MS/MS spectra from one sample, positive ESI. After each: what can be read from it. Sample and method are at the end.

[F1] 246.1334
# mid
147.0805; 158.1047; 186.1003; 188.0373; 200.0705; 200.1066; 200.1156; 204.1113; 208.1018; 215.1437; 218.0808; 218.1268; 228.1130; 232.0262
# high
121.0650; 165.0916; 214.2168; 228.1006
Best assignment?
Best ion formula, uncertain: C11H20NO5+. Elutes at 841 s.

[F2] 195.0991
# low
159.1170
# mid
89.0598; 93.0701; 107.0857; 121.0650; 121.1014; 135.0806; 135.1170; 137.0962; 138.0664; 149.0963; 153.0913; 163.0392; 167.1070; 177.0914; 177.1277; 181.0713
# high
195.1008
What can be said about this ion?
Best ion formula, uncertain: C9H16NaO3+. Elutes at 845 s.

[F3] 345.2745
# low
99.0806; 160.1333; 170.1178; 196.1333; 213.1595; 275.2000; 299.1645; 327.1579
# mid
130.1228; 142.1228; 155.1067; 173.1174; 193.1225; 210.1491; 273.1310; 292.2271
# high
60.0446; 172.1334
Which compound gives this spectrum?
Low-mass fragments fit 60.0446 C2H6NO+. No formula scored well. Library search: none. Elutes at 847 s.

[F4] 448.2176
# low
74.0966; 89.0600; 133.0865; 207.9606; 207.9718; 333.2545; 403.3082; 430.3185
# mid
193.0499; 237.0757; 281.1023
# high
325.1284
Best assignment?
The ion is C20H34NO10+. Some main peaks are unassigned, so the spectrum may be mixed. Elutes at 871 s.

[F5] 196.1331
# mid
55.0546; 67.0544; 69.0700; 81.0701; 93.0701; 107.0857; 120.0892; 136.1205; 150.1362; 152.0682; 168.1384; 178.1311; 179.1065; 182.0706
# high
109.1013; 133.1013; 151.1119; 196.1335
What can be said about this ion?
Mass differences fit NH3 to 179.1065, CO to 168.1384, CH3NO to 151.1119. Formula candidates: C11H18NO2+ 0.83. If C11H18NO2+: peaks explained: 179.1065 C11H15O2+, 168.1384 C10H18NO+, 151.1119 C10H15O+, 133.1013 C10H13+, 109.1013 C8H13+, 107.0857 C8H11+, 93.0701 C7H9+, 81.0701 C6H9+, 69.0700 C5H9+, 67.0544 C5H7+, 55.0546 C4H7+. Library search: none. Elutes at 891 s.

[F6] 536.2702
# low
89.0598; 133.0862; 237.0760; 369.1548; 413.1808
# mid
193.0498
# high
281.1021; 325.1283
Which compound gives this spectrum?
Ion C24H42NO12+, likely [M+NH4]+ of C24H38O12; structure open. Some main peaks are unassigned, so the spectrum may be mixed. Elutes at 892 s.

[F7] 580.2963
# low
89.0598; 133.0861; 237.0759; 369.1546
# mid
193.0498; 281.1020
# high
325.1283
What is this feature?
Low-mass fragments fit 89.0598 C4H9O2+. Formula candidates: C30H46NO8S+ 0.08. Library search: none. Elutes at 897 s.

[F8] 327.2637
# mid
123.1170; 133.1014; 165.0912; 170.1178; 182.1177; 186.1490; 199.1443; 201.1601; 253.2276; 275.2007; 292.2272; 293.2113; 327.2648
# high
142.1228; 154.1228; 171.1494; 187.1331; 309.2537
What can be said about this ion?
Best ion formula, uncertain: C18H35N2O3+. This scan alone may not settle the call. Confidence 0.74. Elutes at 902 s.
Annotated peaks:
327.2648: C18H35N2O3+ precursor
309.2537: C18H33N2O2+
292.2272: C18H30NO2+
253.2276: C15H29N2O+
201.1601: C10H21N2O2+
199.1443: C10H19N2O2+
187.1331: C10H19O3+
186.1490: C10H20NO2+
182.1177: C10H16NO2+
171.1494: C9H19N2O+
170.1178: C9H16NO2+
165.0912: C10H13O2+
154.1228: C9H16NO+
142.1228: C8H16NO+
133.1014: C10H13+
123.1170: C9H15+

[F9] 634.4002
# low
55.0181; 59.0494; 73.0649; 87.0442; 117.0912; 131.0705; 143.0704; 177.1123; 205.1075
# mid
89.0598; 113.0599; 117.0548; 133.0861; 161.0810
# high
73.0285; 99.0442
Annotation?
Low-mass fragments fit 117.0548 C5H9O3+, 89.0598 C4H9O2+, 87.0442 C4H7O2+, 73.0285 C3H5O2+, 59.0494 C3H7O+. No formula scored well. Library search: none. Elutes at 904 s.

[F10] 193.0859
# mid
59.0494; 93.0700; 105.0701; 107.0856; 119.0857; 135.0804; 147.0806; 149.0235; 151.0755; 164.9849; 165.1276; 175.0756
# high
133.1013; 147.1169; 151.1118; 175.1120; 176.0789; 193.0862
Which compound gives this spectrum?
Ion C11H13O3+, likely [M+H]+ of C11H12O3; structure open. Confidence 0.78. Elutes at 908 s.
Annotated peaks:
193.0862: C11H13O3+ precursor
175.0756: C11H11O2+
151.0755: C9H11O2+
149.0235: C8H5O3+
147.0806: C10H11O+
135.0804: C9H11O+
119.0857: C9H11+
107.0856: C8H11+
105.0701: C8H9+
93.0700: C7H9+
59.0494: C3H7O+

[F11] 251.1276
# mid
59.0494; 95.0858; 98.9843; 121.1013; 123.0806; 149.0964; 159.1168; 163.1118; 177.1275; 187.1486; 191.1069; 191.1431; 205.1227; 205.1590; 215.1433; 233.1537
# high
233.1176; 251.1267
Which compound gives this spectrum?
Ion C14H19O4+, likely [M+H]+ of C14H18O4; structure open. Confidence 0.84. Elutes at 911 s.
Annotated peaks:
251.1267: C14H19O4+ precursor
233.1176: C14H17O3+
205.1227: C13H17O2+
191.1069: C12H15O2+
177.1275: C12H17O+
163.1118: C11H15O+
159.1168: C12H15+
149.0964: C10H13O+
123.0806: C8H11O+
121.1013: C9H13+
95.0858: C7H11+
59.0494: C3H7O+

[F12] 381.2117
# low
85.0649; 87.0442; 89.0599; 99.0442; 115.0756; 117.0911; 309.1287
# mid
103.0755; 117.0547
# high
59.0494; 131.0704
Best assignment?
Best ion formula, uncertain: C17H33O9+. Another ion of the same compound would help confirm this. Confidence 0.72. Elutes at 923 s.
Annotated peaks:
131.0704: C6H11O3+
117.0547: C5H9O3+
103.0755: C5H11O2+
87.0442: C4H7O2+
59.0494: C3H7O+

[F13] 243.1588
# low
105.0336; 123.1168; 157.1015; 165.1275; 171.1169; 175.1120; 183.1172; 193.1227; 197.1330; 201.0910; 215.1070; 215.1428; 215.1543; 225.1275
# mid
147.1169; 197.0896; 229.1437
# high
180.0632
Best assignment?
Best ion formula, uncertain: C13H23O4+. Another ion of the same compound would help confirm this. Some main peaks are unassigned, so the spectrum may be mixed. Elutes at 930 s.

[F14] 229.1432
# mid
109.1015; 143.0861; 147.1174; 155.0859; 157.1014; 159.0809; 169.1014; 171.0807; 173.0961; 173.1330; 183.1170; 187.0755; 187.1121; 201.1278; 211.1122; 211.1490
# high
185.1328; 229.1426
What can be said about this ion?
The ion is C12H21O4+. Another ion of the same compound would help confirm this. Elutes at 931 s.

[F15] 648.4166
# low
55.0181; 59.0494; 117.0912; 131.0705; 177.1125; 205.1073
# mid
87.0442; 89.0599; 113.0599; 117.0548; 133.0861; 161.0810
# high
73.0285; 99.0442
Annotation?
Best ion formula, uncertain: C29H62NO14+. Confidence 0.58. Elutes at 941 s.
Annotated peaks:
161.0810: C7H13O4+
133.0861: C6H13O3+
131.0705: C6H11O3+
117.0548: C5H9O3+
113.0599: C6H9O2+
99.0442: C5H7O2+
89.0599: C4H9O2+
87.0442: C4H7O2+
73.0285: C3H5O2+
59.0494: C3H7O+
55.0181: C3H3O+

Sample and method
Instrument: Q Exactive HF
Method: LC-HRMS Q Exactive HF, positive mode
Material: river surface water
Extract: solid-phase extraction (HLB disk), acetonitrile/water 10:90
Setting: river, Luxembourg monitoring
Study: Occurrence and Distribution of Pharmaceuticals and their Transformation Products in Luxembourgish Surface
